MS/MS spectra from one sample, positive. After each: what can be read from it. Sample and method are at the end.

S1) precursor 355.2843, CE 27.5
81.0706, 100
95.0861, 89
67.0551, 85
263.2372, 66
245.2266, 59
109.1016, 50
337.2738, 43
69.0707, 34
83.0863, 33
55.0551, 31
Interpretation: Likely formula C21H38O4 ([M+H]+, ion C21H39O4+).
Assigned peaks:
337.2738: C21H37O3+
263.2372: C18H31O+
245.2266: C18H29+
109.1016: C8H13+
95.0861: C7H11+
83.0863: C6H11+
81.0706: C6H9+
69.0707: C5H9+
67.0551: C5H7+
55.0551: C4H7+

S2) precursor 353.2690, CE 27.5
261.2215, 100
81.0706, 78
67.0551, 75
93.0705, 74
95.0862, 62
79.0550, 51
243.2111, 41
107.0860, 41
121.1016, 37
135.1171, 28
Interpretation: Tentatively the lipid MG 18:3 (C21H36O4, [M+H]+).
Assigned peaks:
261.2215: C18H29O+
243.2111: C18H27+
135.1171: C10H15+
121.1016: C9H13+
107.0860: C8H11+
95.0862: C7H11+
93.0705: C7H9+
81.0706: C6H9+
79.0550: C6H7+
67.0551: C5H7+

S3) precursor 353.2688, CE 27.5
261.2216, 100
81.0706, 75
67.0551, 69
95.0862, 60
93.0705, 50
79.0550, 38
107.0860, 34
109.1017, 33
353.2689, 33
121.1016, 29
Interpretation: Tentatively the lipid MG 18:3 (C21H36O4, [M+H]+).
Assigned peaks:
353.2689: precursor
261.2216: C18H29O+
121.1016: C9H13+
109.1017: C8H13+
107.0860: C8H11+
95.0862: C7H11+
93.0705: C7H9+
81.0706: C6H9+
79.0550: C6H7+
67.0551: C5H7+

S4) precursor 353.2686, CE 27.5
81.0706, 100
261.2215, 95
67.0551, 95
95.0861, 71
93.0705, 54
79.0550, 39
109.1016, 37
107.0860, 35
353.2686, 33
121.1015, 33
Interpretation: Tentatively the lipid MG 18:3 (C21H36O4, [M+H]+).
Assigned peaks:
353.2686: precursor
261.2215: C18H29O+
121.1015: C9H13+
109.1016: C8H13+
107.0860: C8H11+
95.0861: C7H11+
93.0705: C7H9+
81.0706: C6H9+
79.0550: C6H7+
67.0551: C5H7+

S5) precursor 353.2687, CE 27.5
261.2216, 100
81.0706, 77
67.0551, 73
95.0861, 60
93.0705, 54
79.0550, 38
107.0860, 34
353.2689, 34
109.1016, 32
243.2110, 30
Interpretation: Tentatively the lipid MG 18:3 (C21H36O4, [M+H]+).
Assigned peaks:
353.2689: precursor
261.2216: C18H29O+
243.2110: C18H27+
109.1016: C8H13+
107.0860: C8H11+
95.0861: C7H11+
93.0705: C7H9+
81.0706: C6H9+
79.0550: C6H7+
67.0551: C5H7+

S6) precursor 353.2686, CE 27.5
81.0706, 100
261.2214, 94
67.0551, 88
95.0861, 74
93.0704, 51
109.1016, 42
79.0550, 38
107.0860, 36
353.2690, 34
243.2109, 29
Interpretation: Tentatively the lipid MG 18:3 (C21H36O4, [M+H]+).
Assigned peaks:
353.2690: precursor
261.2214: C18H29O+
243.2109: C18H27+
109.1016: C8H13+
107.0860: C8H11+
95.0861: C7H11+
93.0704: C7H9+
81.0706: C6H9+
79.0550: C6H7+
67.0551: C5H7+

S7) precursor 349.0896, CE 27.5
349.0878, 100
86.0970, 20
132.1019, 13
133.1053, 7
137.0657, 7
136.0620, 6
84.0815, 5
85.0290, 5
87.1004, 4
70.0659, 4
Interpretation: By mass alone: 136.0620 C5H6N5+, 132.1019 C6H14NO2+, 86.0970 C5H12N+, 85.0290 C4H5O2+, 84.0815 C5H10N+. Possible markers: 136.0620 (protonated adenine), 86.0970 (leucine or isoleucine immonium), 84.0815 (lysine or pipecolate immonium).

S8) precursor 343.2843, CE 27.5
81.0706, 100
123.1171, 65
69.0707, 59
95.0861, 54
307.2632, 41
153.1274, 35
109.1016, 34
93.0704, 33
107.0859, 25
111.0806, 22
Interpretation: Likely formula C20H38O4 ([M+H]+, ion C20H39O4+).
Assigned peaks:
307.2632: C20H35O2+
153.1274: C10H17O+
123.1171: C9H15+
111.0806: C7H11O+
109.1016: C8H13+
107.0859: C8H11+
95.0861: C7H11+
93.0704: C7H9+
81.0706: C6H9+
69.0707: C5H9+

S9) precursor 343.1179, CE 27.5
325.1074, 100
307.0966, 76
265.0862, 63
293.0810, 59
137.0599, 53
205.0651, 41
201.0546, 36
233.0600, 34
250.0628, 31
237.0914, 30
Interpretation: Tentatively Decarboxylated 8,5'-diferulic acid, COc1cc(C=Cc2cc(C=CC(=O)O)cc(OC)c2O)ccc1O or a related isomer (C19H18O6, [M+H]+).
Assigned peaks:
325.1074: C19H17O5+
307.0966: C19H15O4+
293.0810: C18H13O4+
265.0862: C17H13O3+
250.0628: C16H10O3+•
237.0914: C16H13O2+
233.0600: C16H9O2+
205.0651: C15H9O+
201.0546: C12H9O3+
137.0599: C8H9O2+
Ranked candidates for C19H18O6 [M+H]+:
Decarboxylated 8,5'-diferulic acid, COc1cc(C=Cc2cc(C=CC(=O)O)cc(OC)c2O)ccc1O (0.09)
COc1cc(C=Cc2cc(O)c(OC)cc2C=CC(=O)O)ccc1O (0.09)
not listed (0.82)

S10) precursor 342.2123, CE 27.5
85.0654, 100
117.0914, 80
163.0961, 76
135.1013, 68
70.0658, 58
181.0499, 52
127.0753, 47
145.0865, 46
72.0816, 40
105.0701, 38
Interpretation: By mass alone: 145.0865 C7H13O3+, 127.0753 C7H11O2+, 117.0914 C6H13O2+, 105.0701 C8H9+, 85.0654 C5H9O+, 70.0658 C4H8N+. Possible markers: 70.0658 (proline immonium).

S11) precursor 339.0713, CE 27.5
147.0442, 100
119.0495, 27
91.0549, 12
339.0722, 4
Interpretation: Likely formula C15H14O9 ([M+H]+, ion C15H15O9+).
Assigned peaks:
339.0722: precursor
147.0442: C9H7O2+
119.0495: C8H7O+
91.0549: C7H7+
Ranked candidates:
2-O-acetyl-trans-coutaric acid, CC(=O)OC(C(=O)O)C(OC(=O)C=Cc1ccc(O)cc1)C(=O)O as [M+H]+ (0.08)
Coumaroyl + C6H9O8, O=C(C=Cc1ccc(O)cc1)OC(C(=O)O)C(O)C(O)C(O)C(=O)O as [M+H-H2O]+ (0.04)
not listed (0.88)

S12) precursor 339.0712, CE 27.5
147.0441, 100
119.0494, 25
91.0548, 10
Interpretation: Likely formula C15H14O9 ([M+H]+, ion C15H15O9+).
Assigned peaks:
147.0441: C9H7O2+
119.0494: C8H7O+
91.0548: C7H7+
Ranked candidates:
2-O-acetyl-trans-coutaric acid, CC(=O)OC(C(=O)O)C(OC(=O)C=Cc1ccc(O)cc1)C(=O)O as [M+H]+ (0.08)
Coumaroyl + C6H9O8, O=C(C=Cc1ccc(O)cc1)OC(C(=O)O)C(O)C(O)C(O)C(=O)O as [M+H-H2O]+ (0.04)
not listed (0.88)

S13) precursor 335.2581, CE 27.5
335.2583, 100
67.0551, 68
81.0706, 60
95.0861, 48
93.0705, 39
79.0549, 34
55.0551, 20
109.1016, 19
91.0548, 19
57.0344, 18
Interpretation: Tentatively the lipid MG 18:3 (C21H36O4, [M+H-H2O]+).
Assigned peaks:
335.2583: precursor
109.1016: C8H13+
95.0861: C7H11+
93.0705: C7H9+
91.0548: C7H7+
81.0706: C6H9+
79.0549: C6H7+
67.0551: C5H7+
57.0344: C3H5O+
55.0551: C4H7+

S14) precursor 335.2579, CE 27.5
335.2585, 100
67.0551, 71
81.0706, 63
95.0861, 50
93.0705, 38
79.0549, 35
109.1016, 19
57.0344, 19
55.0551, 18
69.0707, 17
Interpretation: Tentatively the lipid MG 18:3 (C21H36O4, [M+H-H2O]+).
Assigned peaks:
335.2585: precursor
109.1016: C8H13+
95.0861: C7H11+
93.0705: C7H9+
81.0706: C6H9+
79.0549: C6H7+
69.0707: C5H9+
67.0551: C5H7+
57.0344: C3H5O+
55.0551: C4H7+

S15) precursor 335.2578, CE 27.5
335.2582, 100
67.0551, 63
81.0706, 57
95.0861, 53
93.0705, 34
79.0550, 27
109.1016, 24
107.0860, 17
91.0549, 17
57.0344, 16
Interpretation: Tentatively the lipid MG 18:3 (C21H36O4, [M+H-H2O]+).
Assigned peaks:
335.2582: precursor
109.1016: C8H13+
107.0860: C8H11+
95.0861: C7H11+
93.0705: C7H9+
91.0549: C7H7+
81.0706: C6H9+
79.0550: C6H7+
67.0551: C5H7+
57.0344: C3H5O+

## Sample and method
Species named by the depositors: Begonia cucullata
Mass spectrometer: Q Exactive
Project: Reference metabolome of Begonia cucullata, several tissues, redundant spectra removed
